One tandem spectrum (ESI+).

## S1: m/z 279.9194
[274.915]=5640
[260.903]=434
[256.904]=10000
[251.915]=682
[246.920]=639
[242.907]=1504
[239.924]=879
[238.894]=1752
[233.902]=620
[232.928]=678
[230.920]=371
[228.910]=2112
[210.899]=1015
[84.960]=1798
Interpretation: Likely inorganic or metal-containing ion. RT 19 s.

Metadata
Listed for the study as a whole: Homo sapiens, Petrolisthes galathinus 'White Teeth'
Acquired on: Q Exactive
Method: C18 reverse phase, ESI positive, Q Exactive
Extract: methanol-water (1:1)
Study: phase2 1000 teeth
Keywords: Teeth, Stains
